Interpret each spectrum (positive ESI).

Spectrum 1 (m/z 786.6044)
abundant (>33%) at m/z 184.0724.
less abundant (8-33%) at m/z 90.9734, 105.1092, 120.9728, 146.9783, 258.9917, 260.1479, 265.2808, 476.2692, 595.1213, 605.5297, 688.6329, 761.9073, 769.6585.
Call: Composition C44H85NO8P+; not identified further. A better scan would help confirm this. (p = 0.96). Observed at 6.8 min.
Peaks:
  260.1479 = C12H22NO5+

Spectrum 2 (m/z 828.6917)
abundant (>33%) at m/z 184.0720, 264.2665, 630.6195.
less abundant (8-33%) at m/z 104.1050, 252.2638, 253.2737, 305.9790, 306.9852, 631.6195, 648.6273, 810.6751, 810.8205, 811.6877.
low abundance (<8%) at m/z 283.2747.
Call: Mass differences fit H2O to 810.6751, C6H12O6 to 648.6273. Observed at 9.9 min.

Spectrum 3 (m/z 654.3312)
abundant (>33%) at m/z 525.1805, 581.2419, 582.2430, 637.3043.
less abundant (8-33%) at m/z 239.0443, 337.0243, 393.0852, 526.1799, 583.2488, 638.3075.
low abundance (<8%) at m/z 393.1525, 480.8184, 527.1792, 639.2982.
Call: Tentative composition C33H54NO8P2+. This spectrum alone may not be enough to confirm it. (p = 0.68). Observed at 8.7 min.
Peaks:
  637.3043 = C33H51O8P2+ loss of NH3
  581.2419 = C29H43O8P2+ loss of C4H11N
  525.1805 = C25H35O8P2+
  393.0852 = C15H23O8P2+
Candidates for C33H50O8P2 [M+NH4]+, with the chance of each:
  CC(C)(C)c1ccc(OP2(=O)OCC3(CO2)COP(=O)(Oc2ccc(C(C)(C)C)cc2C(C)(C)C)OC3)c(C(C)(C)C)c1: 0.34
  something else: 0.66

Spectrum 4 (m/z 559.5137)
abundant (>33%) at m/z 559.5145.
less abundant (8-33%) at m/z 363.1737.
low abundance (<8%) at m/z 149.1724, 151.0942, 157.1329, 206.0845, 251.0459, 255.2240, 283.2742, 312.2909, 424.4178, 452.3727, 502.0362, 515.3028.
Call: Tentative composition C34H68N2NaO2+. This ion alone may not settle the call. Observed at 11.3 min.

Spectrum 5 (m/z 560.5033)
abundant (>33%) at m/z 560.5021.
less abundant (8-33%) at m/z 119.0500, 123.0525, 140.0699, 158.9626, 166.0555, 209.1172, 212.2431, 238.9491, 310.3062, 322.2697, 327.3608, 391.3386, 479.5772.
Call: Tentative composition C34H67NNaO3+. This ion alone may not settle the call. Observed at 12.6 min.

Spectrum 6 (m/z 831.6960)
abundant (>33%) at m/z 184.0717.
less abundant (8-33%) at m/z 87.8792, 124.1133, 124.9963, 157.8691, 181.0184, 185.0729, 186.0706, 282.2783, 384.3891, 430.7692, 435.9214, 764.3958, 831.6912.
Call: Tentatively the lipid SM 42:1;O3 (C47H95N2O7P, [M+H]+). (p = 0.57). Observed at 7.0 min.
Peaks:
  831.6912 = C47H96N2O7P+ (precursor)
  282.2783 = C18H36NO+

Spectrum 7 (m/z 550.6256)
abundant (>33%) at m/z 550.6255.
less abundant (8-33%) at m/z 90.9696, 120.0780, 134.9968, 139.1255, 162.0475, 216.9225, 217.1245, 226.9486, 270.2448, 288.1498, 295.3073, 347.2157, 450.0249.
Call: Tentative composition C38H80N+. A better scan would help confirm this. Observed at 11.7 min.

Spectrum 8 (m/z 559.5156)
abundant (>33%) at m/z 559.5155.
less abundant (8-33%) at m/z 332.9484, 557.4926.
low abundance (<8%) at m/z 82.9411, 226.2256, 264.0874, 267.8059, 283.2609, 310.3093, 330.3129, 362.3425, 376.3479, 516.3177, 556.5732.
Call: Composition C34H68N2NaO2+; not identified further. This ion alone may not settle the call. Observed at 11.3 min.

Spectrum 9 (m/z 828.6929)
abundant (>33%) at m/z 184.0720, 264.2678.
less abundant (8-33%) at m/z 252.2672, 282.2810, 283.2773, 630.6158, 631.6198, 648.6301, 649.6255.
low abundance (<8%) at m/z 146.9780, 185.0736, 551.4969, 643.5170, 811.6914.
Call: Mass differences fit C6H12O6 to 648.6301. Observed at 9.7 min.

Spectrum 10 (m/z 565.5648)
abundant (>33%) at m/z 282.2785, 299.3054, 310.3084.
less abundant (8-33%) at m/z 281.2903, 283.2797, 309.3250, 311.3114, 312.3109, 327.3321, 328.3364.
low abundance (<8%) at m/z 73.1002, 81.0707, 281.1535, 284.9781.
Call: Tentatively N-[2-(hexadecanoylamino)ethyl]octadecanamide, CCCCCCCCCCCCCCCCCC(=O)NCCNC(=O)CCCCCCCCCCCCCCC or a related isomer (C36H72N2O2, [M+H]+). (p = 0.69). Observed at 10.8 min.
Peaks:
  310.3084 = C20H40NO+
  309.3250 = C20H41N2+
  299.3054 = C18H39N2O+
  282.2785 = C18H36NO+
  81.0707 = C6H9+
  73.1002 = C5H13+
Candidates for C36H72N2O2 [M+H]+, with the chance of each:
  N-[2-(hexadecanoylamino)ethyl]octadecanamide, CCCCCCCCCCCCCCCCCC(=O)NCCNC(=O)CCCCCCCCCCCCCCC: 0.69
  something else: 0.31

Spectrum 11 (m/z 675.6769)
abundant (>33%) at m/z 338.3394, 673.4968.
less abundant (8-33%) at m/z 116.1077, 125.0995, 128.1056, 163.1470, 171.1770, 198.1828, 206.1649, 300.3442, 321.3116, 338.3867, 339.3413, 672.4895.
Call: The ion at 338.3394 would be the monomer if this is a proton-bound dimer. Fragments with one fitting formula: 116.1077 C6H14NO+. Observed at 10.1 min.

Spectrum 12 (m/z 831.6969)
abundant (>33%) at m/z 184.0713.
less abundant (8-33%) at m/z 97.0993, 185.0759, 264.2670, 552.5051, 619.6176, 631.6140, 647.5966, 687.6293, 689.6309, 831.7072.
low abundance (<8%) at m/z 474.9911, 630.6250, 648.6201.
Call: Tentative composition C47H96N2O7P+. Observed at 7.6 min.
Peaks:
  619.6176 = C45H79+
  264.2670 = C18H34N+

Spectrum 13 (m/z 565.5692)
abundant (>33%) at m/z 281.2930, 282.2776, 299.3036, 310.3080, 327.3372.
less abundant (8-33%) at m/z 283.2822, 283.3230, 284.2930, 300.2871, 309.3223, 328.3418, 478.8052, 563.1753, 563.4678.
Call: Tentative composition C36H73N2O2+. A better scan would help confirm this. Observed at 12.3 min.

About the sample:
Source given for the study: Homo sapiens
Mass spectrometer: maXis
Preparation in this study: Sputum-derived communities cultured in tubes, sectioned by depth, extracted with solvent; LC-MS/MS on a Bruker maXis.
Treatment: untreated
Material: sputum culture section
Data set: 3D WinCF Tubes
